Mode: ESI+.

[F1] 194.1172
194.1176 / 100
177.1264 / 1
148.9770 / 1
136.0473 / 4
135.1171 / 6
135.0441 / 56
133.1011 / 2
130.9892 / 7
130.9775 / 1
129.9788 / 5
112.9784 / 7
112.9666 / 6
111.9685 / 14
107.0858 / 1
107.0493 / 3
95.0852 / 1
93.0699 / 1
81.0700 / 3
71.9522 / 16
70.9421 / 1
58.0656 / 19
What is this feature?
Precursor loses C3H9N to 135.0441. Fragment formulas: 135.1171 C10H15+, 135.0441 C8H7O2+, 107.0493 C7H7O+, 81.0700 C6H9+, 58.0656 C3H8N+. Likely formula C11H16NO2 ([M]+, ion C11H16NO2+). Confidence 0.80. Retention 5.2 min.
Ranked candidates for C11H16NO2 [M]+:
0.48 (4-carboxyphenyl)methyl-trimethylazanium, C[N+](C)(C)Cc1ccc(C(=O)O)cc1
0.03 (3-carboxyphenyl)methyl-trimethylazanium, C[N+](C)(C)Cc1cccc(C(=O)O)c1
0.49 something else

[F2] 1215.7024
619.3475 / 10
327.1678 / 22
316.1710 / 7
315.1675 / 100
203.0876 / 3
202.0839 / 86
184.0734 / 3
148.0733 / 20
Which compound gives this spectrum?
Best ion formula, uncertain: C66H96N8NaO12+. Confidence 0.88. Retention 5.2 min.
Ranked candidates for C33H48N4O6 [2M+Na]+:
0.30 Stercobilinogen, CCC1C(=O)NC(Cc2[nH]c(Cc3[nH]c(CC4NC(=O)C(C)C4CC)c(C)c3CCC(=O)O)c(CCC(=O)O)c2C)C1C
0.70 something else

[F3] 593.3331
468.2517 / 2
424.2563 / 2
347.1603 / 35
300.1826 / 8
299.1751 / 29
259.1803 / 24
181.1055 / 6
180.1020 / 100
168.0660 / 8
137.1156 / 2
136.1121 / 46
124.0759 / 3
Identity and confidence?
Tentatively Urobilinogen, CCC1=C(C)C(Cc2[nH]c(Cc3[nH]c(CC4NC(=O)C(C)=C4CC)c(C)c3CCC(=O)O)c(CCC(=O)O)c2C)NC1=O (C33H44N4O6, [M+H]+). Class: Tetrapyrroles and derivatives. Confidence 0.61. Retention 5.0 min.
Ranked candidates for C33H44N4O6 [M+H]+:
0.61 Urobilinogen, CCC1=C(C)C(Cc2[nH]c(Cc3[nH]c(CC4NC(=O)C(C)=C4CC)c(C)c3CCC(=O)O)c(CCC(=O)O)c2C)NC1=O
0.08 CCC1=C(C)C(Cc2[nH]c(Cc3[nH]c(CC4NC(=O)C(CC)=C4C)c(C)c3CCC(=O)O)c(CCC(=O)O)c2C)NC1=O
0.31 something else

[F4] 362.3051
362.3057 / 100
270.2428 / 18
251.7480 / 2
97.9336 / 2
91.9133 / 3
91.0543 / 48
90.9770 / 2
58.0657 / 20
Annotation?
Main product ions: 270.2428 C16H32NO2+, 91.0543 C7H7+, 58.0657 C3H8N+. [M]+ of C23H40NO2; probably C[N+](C)(CCCCCCCCCCCCCC(=O)O)Cc1ccccc1 or a near isomer. Class: Benzene and substituted derivatives. Confidence 0.76. Retention 5.0 min.
Ranked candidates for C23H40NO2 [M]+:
0.76 C[N+](C)(CCCCCCCCCCCCCC(=O)O)Cc1ccccc1
0.24 something else

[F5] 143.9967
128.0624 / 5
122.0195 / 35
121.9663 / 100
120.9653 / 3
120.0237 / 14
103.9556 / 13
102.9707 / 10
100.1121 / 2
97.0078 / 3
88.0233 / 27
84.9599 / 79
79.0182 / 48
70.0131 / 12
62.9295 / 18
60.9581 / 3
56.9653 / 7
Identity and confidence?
Reads as inorganic or metal-containing ion. This scan alone may not settle the call. Confidence 0.78. Retention 5.0 min.

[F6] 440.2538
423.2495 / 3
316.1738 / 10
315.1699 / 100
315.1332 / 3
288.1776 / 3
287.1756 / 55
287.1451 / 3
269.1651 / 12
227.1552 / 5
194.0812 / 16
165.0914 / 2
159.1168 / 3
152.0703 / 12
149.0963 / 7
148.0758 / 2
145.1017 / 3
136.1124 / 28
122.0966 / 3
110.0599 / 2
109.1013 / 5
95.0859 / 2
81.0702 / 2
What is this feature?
Ranked ion formulas (unconfirmed): C25H34N3O4+, score 0.61. If right, neutral C25H33N3O4, [M+H]+. If C25H34N3O4+: main product ions: 315.1699 C18H23N2O3+, 287.1756 C17H23N2O2+, 136.1124 C9H14N+. Retention 5.1 min.

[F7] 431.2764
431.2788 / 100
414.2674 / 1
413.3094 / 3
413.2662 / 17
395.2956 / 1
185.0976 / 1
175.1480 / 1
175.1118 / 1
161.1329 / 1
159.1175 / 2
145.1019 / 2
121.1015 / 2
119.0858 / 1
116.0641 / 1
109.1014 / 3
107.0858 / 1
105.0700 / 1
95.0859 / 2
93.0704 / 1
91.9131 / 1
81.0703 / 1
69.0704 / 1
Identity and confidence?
Precursor loses H2O to 413.2662. Fragments: 413.2662 C24H38NaO4+, 159.1175 C12H15+, 121.1015 C9H13+, 109.1014 C8H13+. Likely formula C24H40O5 ([M+Na]+, ion C24H40NaO5+). Class: Steroids and steroid derivatives. Confidence 0.88. Retention 5.1 min.
Ranked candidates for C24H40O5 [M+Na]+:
0.09 3a,7a,14a-(OH)3-5b-cholanic acid, CC(CCC(=O)O)C1CCC2(O)C3C(O)CC4CC(O)CCC4(C)C3CCC12C
0.06 cholic acid, CC(CCC(=O)O)C1CCC2C3C(O)CC4CC(O)CCC4(C)C3CC(O)C12C
0.06 CC(CCC(=O)O)C1CCC2C3C(CCC12C)C1(C)CCC(O)CC1CC3(O)O
0.04 avicholic acid, CC(CCC(=O)O)C1C(O)CC2C3C(O)CC4CC(O)CCC4(C)C3CCC21C
0.75 something else

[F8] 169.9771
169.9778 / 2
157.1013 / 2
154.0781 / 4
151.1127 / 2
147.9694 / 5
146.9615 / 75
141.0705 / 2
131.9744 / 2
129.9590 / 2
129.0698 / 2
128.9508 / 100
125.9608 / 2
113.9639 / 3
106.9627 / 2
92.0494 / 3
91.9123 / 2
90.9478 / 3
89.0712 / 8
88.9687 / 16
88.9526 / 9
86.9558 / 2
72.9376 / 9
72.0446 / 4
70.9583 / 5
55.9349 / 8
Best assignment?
Reads as inorganic or metal-containing ion. Confidence 0.80. Retention 5.2 min.

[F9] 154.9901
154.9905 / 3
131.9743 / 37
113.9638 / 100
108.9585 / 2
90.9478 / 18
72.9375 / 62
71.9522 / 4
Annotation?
Reads as inorganic or metal-containing ion. Confidence 0.80. Retention 5.2 min.

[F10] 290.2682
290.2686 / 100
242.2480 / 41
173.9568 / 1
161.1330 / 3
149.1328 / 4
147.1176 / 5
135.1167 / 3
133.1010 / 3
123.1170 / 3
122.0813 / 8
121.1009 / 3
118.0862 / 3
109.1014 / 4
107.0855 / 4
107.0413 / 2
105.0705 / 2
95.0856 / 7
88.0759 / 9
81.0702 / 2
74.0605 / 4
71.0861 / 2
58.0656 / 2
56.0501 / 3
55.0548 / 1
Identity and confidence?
Best ion formula, uncertain: C16H36NO3+. This scan alone may not settle the call. Confidence 0.87. Retention 5.1 min.
Ranked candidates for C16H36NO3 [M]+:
0.30 dodecyl-hydroxy-bis(2-hydroxyethyl)azanium, CCCCCCCCCCCC[N+](O)(CCO)CCO
0.05 CCCCCCCCCCCC[N+](CO)(CO)CCO (in silico)
0.65 something else

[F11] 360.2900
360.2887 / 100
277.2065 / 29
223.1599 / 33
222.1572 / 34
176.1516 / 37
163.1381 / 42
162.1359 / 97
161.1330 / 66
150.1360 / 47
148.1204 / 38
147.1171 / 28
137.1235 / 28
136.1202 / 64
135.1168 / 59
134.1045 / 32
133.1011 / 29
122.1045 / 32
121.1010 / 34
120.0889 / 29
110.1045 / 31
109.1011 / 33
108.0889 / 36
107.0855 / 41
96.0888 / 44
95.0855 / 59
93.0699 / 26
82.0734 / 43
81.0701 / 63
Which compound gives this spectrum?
Low-mass fragments fit 161.1330 C12H17+, 135.1168 C10H15+, 133.1011 C10H13+, 121.1010 C9H13+, 109.1011 C8H13+, 107.0855 C8H11+, 95.0855 C7H11+, 81.0701 C6H9+. Retention 5.1 min.

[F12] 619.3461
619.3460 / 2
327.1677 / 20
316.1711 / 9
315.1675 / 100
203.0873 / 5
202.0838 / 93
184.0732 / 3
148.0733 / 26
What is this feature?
Main product ions: 202.0838 C10H13NNaO2+, 148.0733 C7H11NNaO+. [M+Na]+ of C33H48N4O6, probably Stercobilinogen, CCC1C(=O)NC(Cc2[nH]c(Cc3[nH]c(CC4NC(=O)C(C)C4CC)c(C)c3CCC(=O)O)c(CCC(=O)O)c2C)C1C. Confidence 0.77. Retention 5.1 min.
Ranked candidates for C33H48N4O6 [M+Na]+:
0.77 Stercobilinogen, CCC1C(=O)NC(Cc2[nH]c(Cc3[nH]c(CC4NC(=O)C(C)C4CC)c(C)c3CCC(=O)O)c(CCC(=O)O)c2C)C1C
0.23 something else

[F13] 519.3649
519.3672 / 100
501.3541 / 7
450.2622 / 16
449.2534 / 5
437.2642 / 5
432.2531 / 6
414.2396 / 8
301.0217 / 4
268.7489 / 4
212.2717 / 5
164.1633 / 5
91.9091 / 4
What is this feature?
Precursor loses H2O to 501.3541. Best ion formula, uncertain: C29H52NaO6+. This scan alone may not settle the call. Retention 5.1 min.

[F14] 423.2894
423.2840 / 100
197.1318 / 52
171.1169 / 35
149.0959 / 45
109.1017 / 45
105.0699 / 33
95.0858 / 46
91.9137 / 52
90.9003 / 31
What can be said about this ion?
Fragments: 197.1318 C15H17+, 95.0858 C7H11+. Best ion formula, uncertain: C28H39O3+. Confidence 0.74. Retention 5.0 min.
Ranked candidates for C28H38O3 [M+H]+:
0.09 C=CCCC(C#CCOCc1ccccc1)CC1(C)C(CC=CC)CCC12OCCO2
0.04 CCOCCCC1=C(C=Cc2ccc(C(=O)O)cc2)C=CC(C)(C)CCC(C)(C)C=C1
0.87 something else

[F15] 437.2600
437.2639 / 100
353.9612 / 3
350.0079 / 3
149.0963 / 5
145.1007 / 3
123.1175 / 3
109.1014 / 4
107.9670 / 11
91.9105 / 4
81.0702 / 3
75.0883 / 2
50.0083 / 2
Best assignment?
Low-mass fragments fit 149.0963 C10H13O+, 145.1007 C11H13+, 123.1175 C9H15+, 109.1014 C8H13+, 81.0702 C6H9+. Retention 5.2 min.

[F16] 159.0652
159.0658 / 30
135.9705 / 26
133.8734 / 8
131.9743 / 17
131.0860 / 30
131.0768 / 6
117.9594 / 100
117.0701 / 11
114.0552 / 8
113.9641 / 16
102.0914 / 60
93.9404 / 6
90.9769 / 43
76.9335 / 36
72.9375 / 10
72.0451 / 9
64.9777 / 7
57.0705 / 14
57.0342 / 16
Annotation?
Best ion formula, uncertain: C7H11O4+. The call may need more than this one scan. Retention 5.0 min.

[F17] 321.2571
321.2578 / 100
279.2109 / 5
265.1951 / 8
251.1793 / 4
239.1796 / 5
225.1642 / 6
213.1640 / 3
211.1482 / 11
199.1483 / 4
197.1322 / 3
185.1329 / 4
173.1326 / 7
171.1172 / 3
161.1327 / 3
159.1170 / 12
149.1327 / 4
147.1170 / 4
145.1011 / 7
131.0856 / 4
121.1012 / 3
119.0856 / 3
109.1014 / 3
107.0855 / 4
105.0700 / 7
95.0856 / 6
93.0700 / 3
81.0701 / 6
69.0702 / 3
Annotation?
Precursor loses C3H6 to 279.2109, C4H8 to 265.1951. Best ion formula, uncertain: C24H33+. This scan alone may not settle the call. Confidence 0.85. Retention 5.1 min.
Ranked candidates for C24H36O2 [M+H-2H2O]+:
0.26 CC12CCC(O)CC1=CC(O)C1C2CCC2(C)C(C3=CCCC3)CCC12
0.05 CC#CC(C)(O)C1CCC2C3CC=C4CC(O)CCC4(C)C3CCC21C
0.05 CC12CCC(C3=CCCC3)CC1=CC(O)C1C2CCC2(C)C(O)CCC12
0.03 C=CCC1(O)CC2C3CC=C4CC(O)CCC4(C)C3CCC2(C)C1=CC
0.61 something else

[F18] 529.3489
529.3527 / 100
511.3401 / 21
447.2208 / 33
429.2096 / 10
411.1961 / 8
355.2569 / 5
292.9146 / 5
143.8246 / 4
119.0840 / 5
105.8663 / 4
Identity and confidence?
Precursor loses H2O to 511.3401. Best ion formula, uncertain: C30H50NaO6+. Retention 5.2 min.

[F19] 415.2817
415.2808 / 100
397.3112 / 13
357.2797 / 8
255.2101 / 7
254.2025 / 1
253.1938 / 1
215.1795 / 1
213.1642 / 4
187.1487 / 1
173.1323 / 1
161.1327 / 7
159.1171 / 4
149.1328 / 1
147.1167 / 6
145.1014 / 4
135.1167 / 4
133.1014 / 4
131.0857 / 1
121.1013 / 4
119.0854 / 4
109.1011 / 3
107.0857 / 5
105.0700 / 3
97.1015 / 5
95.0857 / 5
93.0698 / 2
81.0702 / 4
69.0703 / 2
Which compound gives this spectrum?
Fragments: 357.2797 C24H37O2+, 255.2101 C19H27+. Ion formula C24H40NaO4+; adduct and structure open. Class: Steroids and steroid derivatives. Confidence 1.00. Retention 5.1 min.

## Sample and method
Organism or sample type: Rattus norvegicus
Acquired on: Q Exactive
Preparation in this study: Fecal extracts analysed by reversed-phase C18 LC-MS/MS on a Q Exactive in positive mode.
Setting: chronic disruption of rhythms
Treatment: prebiotic diet
Material: feces
Study: ONR Primary - Rat - fecal
Keywords: ONR, Stool, metabolomics, sleep, GNPS
